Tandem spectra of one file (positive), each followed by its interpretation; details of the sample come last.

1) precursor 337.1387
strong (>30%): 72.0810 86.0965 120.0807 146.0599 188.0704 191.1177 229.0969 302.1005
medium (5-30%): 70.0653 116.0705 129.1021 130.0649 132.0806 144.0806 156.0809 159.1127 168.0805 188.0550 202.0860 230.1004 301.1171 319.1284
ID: Likely formula C16H20N2O6 ([M+H]+, ion C16H21N2O6+). Likely class: Carboxylic acids and derivatives. This scan alone may not settle the call. Estimated probability 0.72. Observed at 1.0 min.
Peak formulas, by exact mass: 70.0653 C4H8N+; 72.0810 C4H10N+; 86.0965 C5H12N+; 116.0705 C5H10NO2+; 129.1021 C6H13N2O+; 130.0649 C9H8N+; 132.0806 C9H10N+; 144.0806 C10H10N+; 146.0599 C9H8NO+; 156.0809 C11H10N+; 159.1127 C7H15N2O2+; 168.0805 C12H10N+; 188.0550 C7H10NO5+; 188.0704 C11H10NO2+; 191.1177 C11H15N2O+; 202.0860 C12H12NO2+; 229.0969 C13H13N2O2+; 301.1171 C16H17N2O4+; 319.1284 C16H19N2O5+

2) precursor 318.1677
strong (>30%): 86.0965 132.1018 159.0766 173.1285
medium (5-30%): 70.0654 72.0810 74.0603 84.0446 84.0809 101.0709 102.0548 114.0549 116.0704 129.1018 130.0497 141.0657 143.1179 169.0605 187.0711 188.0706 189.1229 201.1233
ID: Likely formula C13H23N3O6 ([M+H]+, ion C13H24N3O6+). This scan alone may not settle the call. Estimated probability 0.74. Observed at 1.0 min.
Peak formulas, by exact mass: 70.0654 C4H8N+; 72.0810 C4H10N+; 74.0603 C3H8NO+; 84.0446 C4H6NO+; 84.0809 C5H10N+; 86.0965 C5H12N+; 101.0709 C4H9N2O+; 102.0548 C4H8NO2+; 114.0549 C5H8NO2+; 116.0704 C5H10NO2+; 129.1018 C6H13N2O+; 130.0497 C5H8NO3+; 132.1018 C6H14NO2+; 141.0657 C6H9N2O2+; 143.1179 C7H15N2O+; 159.0766 C6H11N2O3+; 169.0605 C7H9N2O3+; 173.1285 C8H17N2O2+; 187.0711 C7H11N2O4+; 188.0706 C11H10NO2+; 189.1229 C8H17N2O3+; 201.1233 C9H17N2O3+

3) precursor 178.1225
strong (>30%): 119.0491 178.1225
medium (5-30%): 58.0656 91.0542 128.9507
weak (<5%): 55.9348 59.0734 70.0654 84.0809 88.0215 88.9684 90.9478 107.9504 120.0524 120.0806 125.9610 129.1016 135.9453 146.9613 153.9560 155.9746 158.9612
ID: Tentatively trimethyl(phenacyl)azanium, C[N+](C)(C)CC(=O)c1ccccc1 or a related isomer (C11H16NO, [M]+). Estimated probability 0.51. Observed at 1.0 min.
Peak formulas, by exact mass: 58.0656 C3H8N+; 91.0542 C7H7+; 119.0491 C8H7O+; 178.1225 C11H16NO+ precursor
Ranked candidates for C11H16NO [M]+: trimethyl(phenacyl)azanium, C[N+](C)(C)CC(=O)c1ccccc1, p=0.44; something else, p=0.56

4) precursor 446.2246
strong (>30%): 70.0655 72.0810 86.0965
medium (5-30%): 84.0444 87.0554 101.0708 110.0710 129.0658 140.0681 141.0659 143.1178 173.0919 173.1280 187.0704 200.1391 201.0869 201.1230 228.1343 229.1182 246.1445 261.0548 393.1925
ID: Best ion formula, uncertain: C18H32N5O8+. Another ion of the same compound would help confirm this. Estimated probability 0.69. Observed at 1.0 min.
Peak formulas, by exact mass: 70.0655 C4H8N+; 72.0810 C4H10N+; 84.0444 C4H6NO+; 86.0965 C5H12N+; 87.0554 C3H7N2O+; 101.0708 C4H9N2O+; 110.0710 C5H8N3+; 129.0658 C5H9N2O2+; 141.0659 C6H9N2O2+; 143.1178 C7H15N2O+; 173.0919 C7H13N2O3+; 173.1280 C8H17N2O2+; 187.0704 C7H11N2O4+; 200.1391 C9H18N3O2+; 201.0869 C8H13N2O4+; 201.1230 C9H17N2O3+; 228.1343 C10H18N3O3+; 229.1182 C10H17N2O4+; 246.1445 C10H20N3O4+

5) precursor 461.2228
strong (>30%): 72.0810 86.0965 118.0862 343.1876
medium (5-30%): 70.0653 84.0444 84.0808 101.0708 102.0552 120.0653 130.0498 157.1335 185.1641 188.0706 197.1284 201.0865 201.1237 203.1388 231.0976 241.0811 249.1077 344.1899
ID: Likely formula C19H32N4O9 ([M+H]+, ion C19H33N4O9+). This scan alone may not settle the call. Estimated probability 0.82. Observed at 1.0 min.
Peak formulas, by exact mass: 70.0653 C4H8N+; 72.0810 C4H10N+; 84.0444 C4H6NO+; 84.0808 C5H10N+; 86.0965 C5H12N+; 101.0708 C4H9N2O+; 102.0552 C4H8NO2+; 118.0862 C5H12NO2+; 130.0498 C5H8NO3+; 157.1335 C8H17N2O+; 185.1641 C10H21N2O+; 188.0706 C11H10NO2+; 197.1284 C10H17N2O2+; 201.0865 C8H13N2O4+; 201.1237 C9H17N2O3+; 203.1388 C9H19N2O3+; 231.0976 C9H15N2O5+; 241.0811 C10H13N2O5+; 249.1077 C9H17N2O6+; 343.1876 C16H27N2O6+

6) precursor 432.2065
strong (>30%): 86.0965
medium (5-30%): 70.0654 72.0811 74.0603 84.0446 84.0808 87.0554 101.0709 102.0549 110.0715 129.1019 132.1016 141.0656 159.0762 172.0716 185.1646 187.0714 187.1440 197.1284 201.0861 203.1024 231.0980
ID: Fragments with one fitting formula: 159.0762 C6H11N2O3+, 141.0656 C6H9N2O2+, 102.0549 C4H8NO2+, 101.0709 C4H9N2O+, 87.0554 C3H7N2O+, 86.0965 C5H12N+, 84.0808 C5H10N+, 84.0446 C4H6NO+, 74.0603 C3H8NO+, 72.0811 C4H10N+, 70.0654 C4H8N+. Commonly read as 86.0965 (leucine or isoleucine immonium), 84.0446 (glutamate or glutamine fragment), 70.0654 (proline immonium), though other structures fit. Formula: undetermined. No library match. Observed at 1.1 min.

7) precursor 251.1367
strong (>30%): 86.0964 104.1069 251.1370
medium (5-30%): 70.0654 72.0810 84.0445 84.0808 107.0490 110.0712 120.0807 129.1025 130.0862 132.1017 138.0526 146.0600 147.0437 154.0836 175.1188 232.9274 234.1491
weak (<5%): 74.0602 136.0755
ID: Likely formula C11H20N2O3 ([M+Na]+, ion C11H20N2NaO3+). This scan alone may not settle the call. Estimated probability 0.84. Observed at 1.0 min.
Peak formulas, by exact mass: 70.0654 C4H8N+; 72.0810 C4H10N+; 74.0602 C3H8NO+; 84.0445 C4H6NO+; 84.0808 C5H10N+; 86.0964 C5H12N+; 104.1069 C5H14NO+; 107.0490 C7H7O+; 129.1025 C6H13N2O+; 130.0862 C6H12NO2+; 132.1017 C6H14NO2+; 136.0755 C8H10NO+; 138.0526 C5H9NNaO2+; 146.0600 C9H8NO+; 154.0836 C6H13NNaO2+; 251.1370 C11H20N2NaO3+ precursor

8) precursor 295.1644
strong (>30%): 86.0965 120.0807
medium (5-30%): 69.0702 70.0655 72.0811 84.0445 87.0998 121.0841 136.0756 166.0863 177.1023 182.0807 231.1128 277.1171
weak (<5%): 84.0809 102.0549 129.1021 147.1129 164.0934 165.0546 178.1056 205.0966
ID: Likely H-Leu-Tyr-OH, CC(C)CC(N)C(=O)NC(Cc1ccc(O)cc1)C(=O)O or a close isomer (C15H22N2O4, [M+H]+). Estimated probability 0.85. Observed at 1.1 min.
Peak formulas, by exact mass: 69.0702 C5H9+; 70.0655 C4H8N+; 72.0811 C4H10N+; 84.0445 C4H6NO+; 84.0809 C5H10N+; 86.0965 C5H12N+; 129.1021 C6H13N2O+; 136.0756 C8H10NO+; 166.0863 C9H12NO2+; 177.1023 C10H13N2O+; 182.0807 C9H12NO3+; 231.1128 C13H15N2O2+
Ranked candidates for C15H22N2O4 [M+H]+: Ile-Tyr, CCC(C)C(N)C(=O)NC(Cc1ccc(O)cc1)C(=O)O, p=0.27; H-Leu-Tyr-OH, CC(C)CC(N)C(=O)NC(Cc1ccc(O)cc1)C(=O)O, p=0.11; something else, p=0.62

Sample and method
Species: Mus musculus
Acquired on: Q Exactive
Material: feces
Method: C18 UHPLC, Q Exactive, positive mode
Strain: C57BL/6N
Project: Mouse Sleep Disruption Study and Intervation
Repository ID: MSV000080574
